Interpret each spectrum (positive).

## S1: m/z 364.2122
strong (>30%): 141.0550 [C7H9O3+] 287.1281 [C17H19O4+ (loss of C3H11NO)]
medium (5-30%): 109.1017 [C8H13+] 137.0965 [C9H13O+] 165.0912 [C10H13O2+] 183.1020 [C10H15O3+] 259.1330 [C16H19O3+] 288.1312 301.1792 [C19H25O3+ (loss of CH5NO2)]
weak (<5%): 123.0443 [C7H7O2+] 125.0600 135.0804 142.0583 147.0808 217.0509 229.0862 231.0994 241.1230 243.1017 245.0816 269.1166 329.1754
-> Ion C20H30NO5+, likely [M+NH4]+ of C20H26O5; structure open. It comes off at 4.5 min.

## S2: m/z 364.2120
strong (>30%): 141.0550 [C7H9O3+] 142.0583 289.1435 [C17H21O4+ (loss of C3H9NO)]
medium (5-30%): 137.0966 [C9H13O+] 143.0596 165.0915 [C10H13O2+] 166.0945 183.1021 [C10H15O3+] 184.1053 260.1364 271.1336 [C17H19O3+ (loss of C3H11NO2)] 288.1310 290.1470
weak (<5%): 122.1302 123.0438 [C7H7O2+] 161.9803 164.0833 246.0842 260.7252 261.1487 [C16H21O3+] 285.1494 [C18H21O3+ (loss of C2H9NO2)] 287.1281 [C17H19O4+ (loss of C3H11NO)]
-> Ion C20H30NO5+, likely [M+NH4]+ of C20H26O5; structure open. It comes off at 4.6 min.

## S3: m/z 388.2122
strong (>30%): 301.1438 [C18H21O4+ (loss of C4H9NO)]
medium (5-30%): 151.0393 [C8H7O3+] 177.0915 [C11H13O2+] 302.1476
weak (<5%): 123.0807 160.9319 193.0505
-> Tentative composition C22H30NO5+. It comes off at 4.7 min.

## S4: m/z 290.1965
strong (>30%): 95.0856 [C7H11+] 121.1016 [C9H13+] 127.0756 [C7H11O2+] 153.1276 [C10H17O+] 169.0862
medium (5-30%): 71.0495 [C4H7O+] 93.0701 [C7H9+] 97.0648 [C6H9O+] 99.0441 [C5H7O2+] 99.0806 [C6H11O+] 101.0597 [C5H9O2+] 109.0650 [C7H9O+] 111.0443 [C6H7O2+] 113.0599 [C6H9O2+] 123.0808 135.1171 [C10H15+] 139.1122 [C9H15O+] 167.1075 203.1070 227.1280 [C12H19O4+ (loss of C2H9NO)] 247.0969 249.0753
-> Ion C14H28NO5+, likely [M+NH4]+ of C14H24O5; structure open. It comes off at 4.4 min.

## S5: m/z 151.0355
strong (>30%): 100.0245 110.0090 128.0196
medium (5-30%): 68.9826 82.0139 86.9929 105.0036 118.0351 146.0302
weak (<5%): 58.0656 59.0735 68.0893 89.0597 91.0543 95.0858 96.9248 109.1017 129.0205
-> Likely magnesium adduct ion: MgC5H7N2O2+. It comes off at 4.7 min.

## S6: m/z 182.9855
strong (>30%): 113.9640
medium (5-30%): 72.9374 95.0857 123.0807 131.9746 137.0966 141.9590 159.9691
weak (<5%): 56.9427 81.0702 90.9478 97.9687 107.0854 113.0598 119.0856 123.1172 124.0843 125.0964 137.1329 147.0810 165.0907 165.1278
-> Likely inorganic or metal-containing ion. It comes off at 4.3 min.

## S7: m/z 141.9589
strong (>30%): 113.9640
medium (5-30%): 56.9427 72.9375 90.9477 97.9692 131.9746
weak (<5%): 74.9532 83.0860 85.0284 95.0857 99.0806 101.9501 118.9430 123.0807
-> Likely iron adduct ion: FeC3H4NO2+. It comes off at 4.4 min.

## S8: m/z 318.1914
strong (>30%): 97.0648 [C6H9O+] 99.0443 [C5H7O2+] 101.0600 [C5H9O2+] 256.2641
medium (5-30%): 57.0342 [C3H5O+] 69.0699 [C5H9+] 81.0700 [C6H9+] 95.0855 [C7H11+] 102.0917 109.0650 [C7H9O+] 113.0597 [C6H9O2+] 115.0755 [C6H11O2+] 121.1014 [C9H13+] 123.0805 137.0963 [C9H13O+] 169.0867 [C9H13O3+] 254.2124
-> Ion C15H28NO6+, likely [M+NH4]+ of C15H24O6; structure open. This scan alone may not settle the call. It comes off at 4.5 min.

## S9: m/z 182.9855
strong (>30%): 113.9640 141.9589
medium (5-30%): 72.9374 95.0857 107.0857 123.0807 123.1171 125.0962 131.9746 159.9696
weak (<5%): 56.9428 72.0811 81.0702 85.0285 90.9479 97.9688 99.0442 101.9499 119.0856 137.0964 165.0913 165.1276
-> Likely iron adduct ion: FeC5H7N2O2+. It comes off at 4.5 min.

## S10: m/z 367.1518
strong (>30%): 367.1516 [C20H24NaO5+ precursor]
medium (5-30%): 97.0648 [C6H9O+] 99.0445 [C5H7O2+] 123.0813
weak (<5%): 59.0498 [C3H7O+] 130.8674 173.2199 214.8379
-> Tentative composition C20H24NaO5+. It comes off at 4.7 min.
Structure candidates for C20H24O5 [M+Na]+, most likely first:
  0.10 4-acetyloxybutyl 2-(6-methoxynaphthalen-2-yl)propanoate, COc1ccc2cc(C(C)C(=O)OCCCCOC(C)=O)ccc2c1
  0.90 something else

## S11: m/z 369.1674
strong (>30%): 204.0762 [C10H13NaO3+•] 369.1678 [C20H26NaO5+ precursor]
medium (5-30%): 161.0207 [C7H6NaO3+] 188.0814 [C10H13NaO2+•] 189.0530 [C9H10NaO3+] 205.0827
weak (<5%): 109.8427 163.0359 253.0205 313.1714
-> Ion C20H26NaO5+, likely [M+Na]+ of C20H26O5; structure open. It comes off at 4.5 min.

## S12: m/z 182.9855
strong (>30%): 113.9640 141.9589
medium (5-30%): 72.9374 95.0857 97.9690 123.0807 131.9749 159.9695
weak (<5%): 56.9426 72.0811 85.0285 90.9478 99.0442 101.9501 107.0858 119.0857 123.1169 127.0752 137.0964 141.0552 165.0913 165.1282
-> Likely inorganic or metal-containing ion. It comes off at 4.6 min.

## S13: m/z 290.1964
strong (>30%): 127.0754 [C7H11O2+] 169.0862
medium (5-30%): 83.0494 [C5H7O+] 95.0857 [C7H11+] 97.0650 [C6H9O+] 99.0445 [C5H7O2+] 101.0598 [C5H9O2+] 106.0862 107.9673 109.0649 [C7H9O+] 109.1016 [C8H13+] 111.0445 [C6H7O2+] 113.0601 [C6H9O2+] 121.1016 [C9H13+] 123.0808 139.1121 [C9H15O+] 153.1281 [C10H17O+] 167.1070 185.1179 [C10H17O3+] 227.1279 [C12H19O4+ (loss of C2H9NO)] 237.1143 273.1490
-> Ion C14H28NO5+, likely [M+NH4]+ of C14H24O5; structure open. It comes off at 4.6 min.

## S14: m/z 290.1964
strong (>30%): 169.0864 242.2481
medium (5-30%): 56.0499 57.0703 [C4H9+] 58.0656 74.0604 85.0650 [C5H9O+] 95.0854 [C7H11+] 97.0648 [C6H9O+] 99.0442 [C5H7O2+] 101.0599 [C5H9O2+] 106.0863 118.0862 121.1013 [C9H13+] 122.0815 123.0804 124.0756 127.0754 [C7H11O2+] 139.1120 [C9H15O+] 167.1068 177.0917 [C11H13O2+] 227.1278 [C12H19O4+ (loss of C2H9NO)]
-> Tentative composition C14H28NO5+. It comes off at 4.5 min.

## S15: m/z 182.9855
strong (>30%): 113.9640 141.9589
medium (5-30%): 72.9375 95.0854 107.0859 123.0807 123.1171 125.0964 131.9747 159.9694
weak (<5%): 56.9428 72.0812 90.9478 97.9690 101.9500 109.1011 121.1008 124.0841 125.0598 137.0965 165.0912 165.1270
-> Likely iron adduct ion: FeC5H7N2O2+. It comes off at 4.4 min.

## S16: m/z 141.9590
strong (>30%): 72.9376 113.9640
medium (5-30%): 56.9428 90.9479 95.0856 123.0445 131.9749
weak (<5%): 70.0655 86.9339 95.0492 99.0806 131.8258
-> Likely inorganic or metal-containing ion. It comes off at 4.6 min.

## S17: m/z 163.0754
strong (>30%): 105.0337 [C7H5O+ (loss of C3H6O)] 163.0754 [C10H11O2+ precursor]
medium (5-30%): 116.0708
weak (<5%): 57.0702
-> Ion C10H11O2+, likely [M+H]+ of C10H10O2; structure open. It comes off at 4.4 min.
Structure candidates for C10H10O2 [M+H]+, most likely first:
  0.13 Allyl benzoate, C=CCOC(=O)c1ccccc1
  0.12 1-hexa-1,3,5-triynoxybutan-2-ol, C#CC#CC#COCC(O)CC
  0.09 1-(7-methoxycyclohepta-1,3,4,6-tetraen-1-yl)ethanone, COC1=CC=C=CC=C1C(C)=O
  0.66 something else

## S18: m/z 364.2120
strong (>30%): 141.0550 [C7H9O3+]
medium (5-30%): 137.0967 [C9H13O+] 142.0583 165.0913 [C10H13O2+] 183.1021 [C10H15O3+] 184.1055 287.1280 [C17H19O4+ (loss of C3H11NO)] 288.1313 289.1436 [C17H21O4+ (loss of C3H9NO)]
weak (<5%): 109.1011 123.0445 125.0601 135.0801 138.1003 166.0950 227.0699 229.0860 245.0807 259.1333 260.1368 301.1809 329.1746
-> Ion C20H30NO5+, likely [M+NH4]+ of C20H26O5; structure open. It comes off at 4.6 min.

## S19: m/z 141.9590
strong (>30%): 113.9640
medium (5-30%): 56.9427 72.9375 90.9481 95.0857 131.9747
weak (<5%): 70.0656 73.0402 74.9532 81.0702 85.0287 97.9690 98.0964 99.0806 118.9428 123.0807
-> Likely iron adduct ion: FeC3H4NO2+. It comes off at 4.5 min.

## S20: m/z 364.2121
strong (>30%): 141.0551 [C7H9O3+] 259.1335 [C16H19O3+] 287.1286 [C17H19O4+ (loss of C3H11NO)] 329.1747 [C20H25O4+ (loss of H2O + NH3)]
medium (5-30%): 71.0495 [C4H7O+] 97.0650 [C6H9O+] 99.0441 [C5H7O2+] 101.0597 [C5H9O2+] 113.0599 [C6H9O2+] 115.0754 [C6H11O2+] 123.0809 137.0970 [C9H13O+] 139.0757 [C8H11O2+] 165.0915 [C10H13O2+] 183.1022 [C10H15O3+] 189.0915 [C12H13O2+] 217.0848 217.1211 231.1374 [C15H19O2+] 269.1164 [C17H17O3+ (loss of C3H13NO2)] 288.1309 330.1786
-> Tentative composition C20H30NO5+. It comes off at 4.6 min.
Structure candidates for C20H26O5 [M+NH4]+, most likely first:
  0.12 COc1cc2c(c(OC)c1)C(=O)OC(C)CCCC(=O)CCC=CC2
  0.88 something else

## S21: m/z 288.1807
strong (>30%): 101.0598 [C5H9O2+] 121.1016 [C9H13+] 127.0760 [C7H11O2+] 169.0862 [C9H13O3+]
medium (5-30%): 55.0546 [C4H7+] 85.0651 [C5H9O+] 93.0699 [C7H9+] 95.0855 [C7H11+] 97.0650 [C6H9O+] 99.0440 [C5H7O2+] 99.0803 [C6H11O+] 109.0649 [C7H9O+] 111.0443 [C6H7O2+] 111.0806 [C7H11O+] 113.0598 [C6H9O2+] 115.0757 [C6H11O2+] 123.0807 123.1172 [C9H15+] 139.1121 [C9H15O+] 157.1231 [C9H17O2+] 167.1069 [C10H15O2+] 227.1277 [C12H19O4+ (loss of C2H7NO)]
-> Ion C14H26NO5+, likely [M+NH4]+ of C14H22O5; structure open. It comes off at 4.5 min.

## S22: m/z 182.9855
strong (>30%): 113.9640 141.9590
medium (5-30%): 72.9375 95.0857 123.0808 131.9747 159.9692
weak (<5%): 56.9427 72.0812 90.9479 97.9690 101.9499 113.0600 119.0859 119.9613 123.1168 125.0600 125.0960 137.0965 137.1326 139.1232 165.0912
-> Likely inorganic or metal-containing ion. It comes off at 4.7 min.

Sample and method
Source: Homo sapiens
Mass spectrometer: Q Exactive
Study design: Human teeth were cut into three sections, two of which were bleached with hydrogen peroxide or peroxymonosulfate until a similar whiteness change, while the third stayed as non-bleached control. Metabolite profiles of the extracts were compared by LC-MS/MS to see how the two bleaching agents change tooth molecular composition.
Treatment: peroxymonosulfate bleaching
Method: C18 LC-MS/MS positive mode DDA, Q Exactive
Material: tooth crown (enamel and dentin)
Project: phase 3 300 human teeth samples
Tags: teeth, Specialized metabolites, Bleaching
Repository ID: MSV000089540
